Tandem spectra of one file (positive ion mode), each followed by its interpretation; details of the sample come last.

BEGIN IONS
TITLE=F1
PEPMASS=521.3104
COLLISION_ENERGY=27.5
57.0343 29 C3H5O+
73.0290 16 C3H5O2+
75.0446 100 C3H7O2+
79.0546 6 C6H7+
81.0704 9 C6H9+
85.0290 15 C4H5O2+
91.0545 6 C7H7+
93.0704 10 C7H9+
95.0858 8 C7H11+
105.0701 11 C8H9+
107.0857 11 C8H11+
109.1015 6 C8H13+
111.0439 6 C6H7O2+
119.0855 8 C9H11+
121.1011 9 C9H13+
131.0852 9 C10H11+
133.1010 10 C10H13+
135.1167 11 C10H15+
145.1011 8 C11H13+
147.1169 5 C11H15+
159.1167 8 C12H15+
185.1325 6 C14H17+
231.1374 6 C15H19O2+
293.2260 5 C22H29+
321.2200 7
339.2311 36 C23H31O2+
357.2414 19
375.2515 13
END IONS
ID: [M+H]+ of C29H44O8; probably CC1OC(OC2CCC3(C)C(CCC4C3CCC3(C)C(C5=CC(=O)OC5)CCC43O)C2)C(O)C(O)C1O or a near isomer.
Possible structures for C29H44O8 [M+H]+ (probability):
CC1OC(OC2CCC3(C)C(CCC4C3CCC3(C)C(C5=CC(=O)OC5)CCC43O)C2)C(O)C(O)C1O: 0.21
CC1OC(OC2CCC3(C)C(CCC4C5CCC(C6=CC(=O)OC6)C5(C)CC(O)C43)C2)C(O)C(O)C1O: 0.04
CC1OC(OC2CCC3(C)C(CCC4C3CCC3(C)C5(C=CC(=O)OC5)CCC43O)C2)C(O)C(O)C1O: 0.03
none of these: 0.72

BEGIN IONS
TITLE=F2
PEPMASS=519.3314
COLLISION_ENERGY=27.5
57.0343 3
59.0499 15 C3H7O+
67.0549 20 C5H7+
69.0341 100 C4H5O+
71.0497 7 C4H7O+
81.0704 4
83.0498 3
85.0652 5 C5H9O+
87.0446 5 C4H7O2+
91.0547 2
93.0702 4
95.0495 42 C6H7O+
95.0860 3
105.0702 4
107.0856 4 C8H11+
113.0599 64 C6H9O2+
119.0857 3
121.1009 3
127.0752 4 C7H11O2+
131.0856 3
133.1011 3
135.1168 4
145.0858 20 C7H13O3+
145.1011 3
159.1170 2
339.2312 14 C23H31O2+
357.2419 6 C23H33O3+
375.2528 9 C23H35O4+
END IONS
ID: [M+H]+ of C30H46O7; a weak lead is Somalin, COC1CC(OC2CCC3(C)C(CCC4C3CCC3(C)C(C5=CC(=O)OC5)CCC43O)C2)OC(C)C1O or something close to it. Class: Steroids and steroid derivatives.

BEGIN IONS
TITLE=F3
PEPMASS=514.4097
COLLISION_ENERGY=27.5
55.0551 24 C4H7+
57.0705 15 C4H9+
67.0549 42 C5H7+
69.0706 23 C5H9+
71.0497 7 C4H7O+
79.0547 31 C6H7+
81.0703 81 C6H9+
83.0859 30 C6H11+
85.0652 6 C5H9O+
91.0545 16 C7H7+
93.0700 14 C7H9+
95.0859 100 C7H11+
97.1015 13 C7H13+
105.0699 17 C8H9+
107.0859 23 C8H11+
109.1012 15 C8H13+
119.0856 14 C9H11+
121.1010 11 C9H13+
135.1163 6 C10H15+
137.1324 27 C10H17+
147.1164 24 C11H15+
201.1482 61 C11H21O3+
257.2662 7
279.2309 16
283.2622 7
284.2658 12
297.2423 6 C18H33O3+
461.3602 21
END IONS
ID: Tentative composition C29H56NO6+.

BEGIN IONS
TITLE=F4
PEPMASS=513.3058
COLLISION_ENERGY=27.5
55.0550 13 C4H7+
81.0704 15 C6H9+
85.0288 42 C4H5O2+
85.0652 38 C5H9O+
87.0444 72 C4H7O2+
91.0545 15 C7H7+
93.0701 23 C7H9+
95.0856 14 C7H11+
105.0701 21 C8H9+
107.0857 19 C8H11+
117.0698 18 C9H9+
119.0855 17 C9H11+
121.1011 18 C9H13+
131.0852 17 C10H11+
133.1010 21 C10H13+
135.1169 13 C10H15+
145.1010 80 C11H13+
147.1167 21 C11H15+
157.1007 15 C12H13+
159.1166 40 C12H15+
163.1114 79 C11H15O+
173.1322 10 C13H17+
253.1946 44 C19H25+
271.2053 20 C19H27O+
281.1896 16 C20H25O+
299.1999 100
317.2103 80 C20H29O3+
335.2210 34 C20H31O4+
END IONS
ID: C27H45O9+; most likely C27H44O9 as [M+H]+. No structure assigned.

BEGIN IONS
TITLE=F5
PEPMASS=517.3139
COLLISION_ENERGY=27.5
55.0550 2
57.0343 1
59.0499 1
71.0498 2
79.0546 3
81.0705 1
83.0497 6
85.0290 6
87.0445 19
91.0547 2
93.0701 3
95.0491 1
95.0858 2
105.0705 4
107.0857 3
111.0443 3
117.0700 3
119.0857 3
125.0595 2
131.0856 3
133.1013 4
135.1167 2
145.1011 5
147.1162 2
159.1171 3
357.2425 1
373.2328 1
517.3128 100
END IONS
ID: Formula candidates: C30H45O7+ (score 0.52, explains 86%); C28H46NaO7+ (score 0.16, explains 86%); C23H50O10P+ (score 0.14, explains 86%). The first would be C30H44O7 as [M+H]+. Under C30H45O7+: peaks explained: 357.2425 C23H33O3+, 159.1171 C12H15+, 147.1162 C11H15+, 145.1011 C11H13+, 135.1167 C10H15+, 133.1013 C10H13+, 131.0856 C10H11+, 125.0595 C7H9O2+, 119.0857 C9H11+, 117.0700 C9H9+, 111.0443 C6H7O2+, 107.0857 C8H11+, 105.0705 C8H9+, 95.0858 C7H11+, 95.0491 C6H7O+, 93.0701 C7H9+, 91.0547 C7H7+, 87.0445 C4H7O2+, 85.0290 C4H5O2+, 83.0497 C5H7O+, 81.0705 C6H9+, 79.0546 C6H7+, 71.0498 C4H7O+, 59.0499 C3H7O+, 57.0343 C3H5O+, 55.0550 C4H7+. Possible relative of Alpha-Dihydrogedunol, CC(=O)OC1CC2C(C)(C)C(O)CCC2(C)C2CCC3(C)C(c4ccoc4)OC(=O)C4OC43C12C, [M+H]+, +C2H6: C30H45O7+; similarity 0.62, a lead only.

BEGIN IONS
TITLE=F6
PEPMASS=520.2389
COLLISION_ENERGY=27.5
57.0343 2
69.0341 7 C4H5O+
85.0289 5 C4H5O2+
87.0445 4
91.0546 100 C7H7+
97.0287 5 C5H5O2+
105.0702 3
115.0390 3
133.0495 3
163.1481 3
191.1063 4
191.1424 4
209.1169 13 C12H17O3+
END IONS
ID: Tentative composition C23H38NO12+.

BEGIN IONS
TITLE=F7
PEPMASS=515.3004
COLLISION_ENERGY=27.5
59.0497 8 C3H7O+
67.0549 32 C5H7+
69.0343 20 C4H5O+
71.0497 25 C4H7O+
79.0546 9 C6H7+
81.0704 14 C6H9+
83.0497 8 C5H7O+
83.0859 10 C6H11+
85.0653 34 C5H9O+
87.0443 8 C4H7O2+
91.0545 9 C7H7+
93.0702 9 C7H9+
95.0494 41 C6H7O+
95.0857 11 C7H11+
105.0701 19 C8H9+
107.0856 8 C8H11+
109.1014 12 C8H13+
113.0599 100 C6H9O2+
143.0852 9 C11H11+
145.0860 16 C7H13O3+
145.1010 9 C11H13+
147.1168 18 C11H15+
181.1012 10 C14H13+
253.1215 17 C17H17O2+
335.1998 21 C23H27O2+
353.2101 15
371.2206 40
515.3011 16 precursor
END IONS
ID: C30H43O7+; most likely C30H42O7 as [M+H]+. No structure assigned.

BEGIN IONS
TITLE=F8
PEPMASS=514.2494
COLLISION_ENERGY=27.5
57.0343 11 C3H5O+
69.0342 33 C4H5O+
71.0498 14 C4H7O+
79.0548 11 C6H7+
81.0340 14 C5H5O+
81.0704 12 C6H9+
85.0289 26 C4H5O2+
87.0445 19 C4H7O2+
93.0702 18 C7H9+
95.0858 21 C7H11+
97.0287 25 C5H5O2+
97.0651 17 C6H9O+
107.0857 25 C8H11+
115.0392 16 C5H7O3+
119.0491 12 C8H7O+
121.0284 100 C7H5O2+
121.1012 34 C9H13+
135.0803 18 C9H11O+
137.0596 42 C8H9O2+
139.0389 16 C7H7O3+
139.1116 27 C9H15O+
147.0441 23 C9H7O2+
157.1222 19 C9H17O2+
167.1061 11 C10H15O2+
179.0698 11 C10H11O3+
185.1171 39 C10H17O3+
203.1276 44 C10H19O4+
283.0801 10
END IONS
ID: C21H40NO13+; most likely C21H36O13 as [M+NH4]+. No structure assigned.

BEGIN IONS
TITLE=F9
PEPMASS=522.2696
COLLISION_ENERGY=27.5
69.0342 40 C4H5O+
69.0706 22 C5H9+
81.0704 23 C6H9+
85.0288 47 C4H5O2+
87.0445 17 C4H7O2+
91.0546 23 C7H7+
93.0703 22 C7H9+
95.0859 31 C7H11+
97.0287 28 C5H5O2+
105.0701 40 C8H9+
107.0859 28 C8H11+
115.0392 14 C5H7O3+
119.0856 87 C9H11+
121.1012 19 C9H13+
131.0854 27 C10H11+
133.1010 43 C10H13+
137.0958 26 C9H13O+
145.1009 14 C11H13+
147.1167 24 C11H15+
159.0802 23 C11H11O+
173.0959 18 C12H13O+
175.1479 100 C13H19+
193.1587 21 C13H21O+
265.1583 27 C19H21O+
283.1688 17 C19H23O2+
307.1668 28
325.1791 71 C21H25O3+
343.1898 23 C21H27O4+
END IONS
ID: Tentative composition C27H40NO9+.

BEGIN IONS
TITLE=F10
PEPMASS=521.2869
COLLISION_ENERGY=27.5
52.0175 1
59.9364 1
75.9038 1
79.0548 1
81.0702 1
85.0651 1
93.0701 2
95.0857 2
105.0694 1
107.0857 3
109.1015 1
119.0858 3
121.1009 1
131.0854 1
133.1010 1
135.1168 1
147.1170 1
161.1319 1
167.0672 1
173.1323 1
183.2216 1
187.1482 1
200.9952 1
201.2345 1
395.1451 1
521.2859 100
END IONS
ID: Fragments with one fitting formula: 173.1323 C13H17+, 147.1170 C11H15+, 135.1168 C10H15+, 133.1010 C10H13+, 131.0854 C10H11+, 121.1009 C9H13+, 119.0858 C9H11+, 109.1015 C8H13+, 107.0857 C8H11+, 95.0857 C7H11+, 93.0701 C7H9+, 85.0651 C5H9O+, 81.0702 C6H9+, 79.0548 C6H7+.

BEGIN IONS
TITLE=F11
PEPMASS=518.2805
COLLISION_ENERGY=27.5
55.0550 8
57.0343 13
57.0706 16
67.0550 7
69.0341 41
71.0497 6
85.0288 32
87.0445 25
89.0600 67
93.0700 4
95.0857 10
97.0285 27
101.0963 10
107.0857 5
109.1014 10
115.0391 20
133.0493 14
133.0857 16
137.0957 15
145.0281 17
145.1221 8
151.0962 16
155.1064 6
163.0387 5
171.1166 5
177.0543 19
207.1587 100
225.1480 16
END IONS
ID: Fragments with one fitting formula: 155.1064 C9H15O2+, 145.1221 C8H17O2+, 137.0957 C9H13O+, 133.0857 C6H13O3+, 115.0391 C5H7O3+, 109.1014 C8H13+, 101.0963 C6H13O+, 97.0285 C5H5O2+, 95.0857 C7H11+, 89.0600 C4H9O2+, 87.0445 C4H7O2+, 85.0288 C4H5O2+, 71.0497 C4H7O+.

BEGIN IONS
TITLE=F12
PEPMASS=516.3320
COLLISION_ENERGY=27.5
59.0499 7 C3H7O+
67.0549 17 C5H7+
69.0342 11 C4H5O+
71.0498 8 C4H7O+
81.0703 8 C6H9+
85.0652 12 C5H9O+
87.0445 4 C4H7O2+
91.0546 4 C7H7+
93.0702 7 C7H9+
95.0495 21 C6H7O+
95.0857 7 C7H11+
105.0701 10 C8H9+
107.0858 6 C8H11+
113.0599 44 C6H9O2+
119.0858 6 C9H11+
131.0854 9 C10H11+
133.1011 4 C10H13+
145.0861 5 C7H13O3+
145.1008 9 C11H13+
157.1011 5 C12H13+
159.1165 5 C12H15+
171.1169 5 C13H15+
187.1478 13 C14H19+
213.1633 5 C16H21+
255.1380 7 C17H19O2+
281.1527 6
337.2156 100 C23H29O2+
355.2263 36 C23H31O3+
END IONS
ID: Tentative composition C30H46NO6+.

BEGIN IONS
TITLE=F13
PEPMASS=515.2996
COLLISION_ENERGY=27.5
57.0341 8 C3H5O+
57.0705 6 C4H9+
59.0499 32 C3H7O+
67.0549 50 C5H7+
69.0342 28 C4H5O+
71.0498 22 C4H7O+
79.0547 8 C6H7+
81.0704 19 C6H9+
83.0494 5 C5H7O+
85.0653 12 C5H9O+
87.0444 14 C4H7O2+
91.0547 10 C7H7+
93.0702 19 C7H9+
95.0495 67 C6H7O+
95.0857 11 C7H11+
105.0702 18 C8H9+
107.0859 9 C8H11+
113.0599 100 C6H9O2+
119.0858 23 C9H11+
131.0854 10 C10H11+
133.1011 16 C10H13+
145.0859 17 C7H13O3+
147.1166 11 C11H15+
175.0752 12 C11H11O2+
175.1479 94 C13H19+
335.1993 5
353.2109 27 C23H29O3+
371.2208 43 C23H31O4+
END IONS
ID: C30H43O7+; most likely C30H42O7 as [M+H]+. No structure assigned.

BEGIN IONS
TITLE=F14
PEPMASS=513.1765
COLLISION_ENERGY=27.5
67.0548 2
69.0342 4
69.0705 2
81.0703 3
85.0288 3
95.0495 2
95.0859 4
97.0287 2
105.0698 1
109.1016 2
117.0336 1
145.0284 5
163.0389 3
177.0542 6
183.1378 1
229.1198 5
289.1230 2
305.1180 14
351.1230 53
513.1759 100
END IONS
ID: Fragments with one fitting formula: 95.0859 C7H11+, 85.0288 C4H5O2+, 81.0703 C6H9+. Formula candidates: C22H34NaO10S+ (score 0.32, explains 86%); C27H29O10+ (score 0.17, explains 80%); C28H25N4O6+ (score 0.08, explains 80%). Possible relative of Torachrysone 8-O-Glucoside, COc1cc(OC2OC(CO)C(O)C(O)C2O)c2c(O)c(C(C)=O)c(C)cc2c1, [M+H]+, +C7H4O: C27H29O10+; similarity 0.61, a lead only.

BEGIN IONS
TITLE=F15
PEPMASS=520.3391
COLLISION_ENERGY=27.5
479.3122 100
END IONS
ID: Formula candidates: C26H51NO7P+ (score 0.54, explains 92%). The first would be C26H50NO7P as [M+H]+.

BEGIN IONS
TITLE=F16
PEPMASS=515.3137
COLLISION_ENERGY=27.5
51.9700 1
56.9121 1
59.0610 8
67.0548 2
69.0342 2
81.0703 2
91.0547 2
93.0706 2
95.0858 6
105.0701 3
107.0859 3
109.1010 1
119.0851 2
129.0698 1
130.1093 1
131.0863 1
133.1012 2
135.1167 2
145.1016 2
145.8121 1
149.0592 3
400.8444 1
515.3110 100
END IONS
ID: Fragments with one fitting formula: 145.1016 C11H13+, 135.1167 C10H15+, 133.1012 C10H13+, 129.0698 C10H9+, 119.0851 C9H11+, 109.1010 C8H13+, 107.0859 C8H11+, 105.0701 C8H9+, 95.0858 C7H11+, 91.0547 C7H7+, 81.0703 C6H9+, 67.0548 C5H7+.

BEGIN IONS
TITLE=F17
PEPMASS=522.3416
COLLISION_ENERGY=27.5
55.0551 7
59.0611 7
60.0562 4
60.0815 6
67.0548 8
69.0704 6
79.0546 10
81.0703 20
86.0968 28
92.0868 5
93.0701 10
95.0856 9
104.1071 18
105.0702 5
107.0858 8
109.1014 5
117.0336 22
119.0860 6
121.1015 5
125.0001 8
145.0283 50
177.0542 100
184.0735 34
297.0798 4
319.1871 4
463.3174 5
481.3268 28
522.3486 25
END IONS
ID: Formula candidates: C29H48NO7+ (score 0.64, explains 77%). Under C29H48NO7+: fragments: 177.0542 C10H9O3+, 145.0283 C9H5O2+, 121.1015 C9H13+, 119.0860 C9H11+, 117.0336 C8H5O+, 109.1014 C8H13+, 107.0858 C8H11+, 105.0702 C8H9+, 104.1071 C5H14NO+, 95.0856 C7H11+, 93.0701 C7H9+, 86.0968 C5H12N+, 81.0703 C6H9+, 79.0546 C6H7+, 69.0704 C5H9+, 67.0548 C5H7+, 60.0815 C3H10N+, 55.0551 C4H7+.

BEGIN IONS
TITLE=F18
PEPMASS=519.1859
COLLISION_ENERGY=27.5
55.0186 12 C3H3O+
69.0341 11 C4H5O+
85.0289 24 C4H5O2+
97.0287 9 C5H5O2+
122.0362 10 C7H6O2+•
131.0491 11 C9H7O+
137.0595 100 C8H9O2+
161.0594 13 C10H9O2+
165.0543 12 C9H9O3+
175.0752 9 C11H11O2+
191.0700 9 C11H11O3+
218.0723 10 C16H10O+•
219.0802 15 C16H11O+
235.0749 10 C16H11O2+
246.0671 12 C17H10O2+•
247.0747 20 C17H11O2+
261.0906 17 C18H13O2+
264.0771 13
274.0621 10
277.0857 17 C18H13O3+
279.1007 9
289.0852 23
307.0957 38 C19H15O4+
321.1116 35 C20H17O4+
323.1269 10
327.1223 28 C19H19O5+
339.1226 30 C20H19O5+
357.1323 24
END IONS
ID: [M+H]+ of C26H30O11; a weak lead is COc1cc(C2Oc3c(OC)cc(C=CC=O)cc3C2COC2OC(CO)C(O)C(O)C2O)ccc1O or something close to it. Class: 2-arylbenzofuran flavonoids.
Possible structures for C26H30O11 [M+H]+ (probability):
COc1cc(C2Oc3c(OC)cc(C=CC=O)cc3C2COC2OC(CO)C(O)C(O)C2O)ccc1O: 0.19
none of these: 0.81

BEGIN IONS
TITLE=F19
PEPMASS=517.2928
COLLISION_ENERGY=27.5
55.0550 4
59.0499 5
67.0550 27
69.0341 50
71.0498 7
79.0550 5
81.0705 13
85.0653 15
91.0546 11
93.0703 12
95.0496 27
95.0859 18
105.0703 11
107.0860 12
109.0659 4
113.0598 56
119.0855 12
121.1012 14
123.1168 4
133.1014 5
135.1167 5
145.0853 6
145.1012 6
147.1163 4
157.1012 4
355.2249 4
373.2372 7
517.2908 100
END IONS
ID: Fragments with one fitting formula: 157.1012 C12H13+, 145.1012 C11H13+, 135.1167 C10H15+, 133.1014 C10H13+, 123.1168 C9H15+, 121.1012 C9H13+, 119.0855 C9H11+, 113.0598 C6H9O2+, 107.0860 C8H11+, 105.0703 C8H9+, 95.0859 C7H11+, 95.0496 C6H7O+, 93.0703 C7H9+, 91.0546 C7H7+, 85.0653 C5H9O+.

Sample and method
Organism listed for the study: Crataegus pinnatifida
Mass spectrometer: Q Exactive
Project: Reference metabolome of Crataegus pinnatifida, several tissues, redundant spectra removed
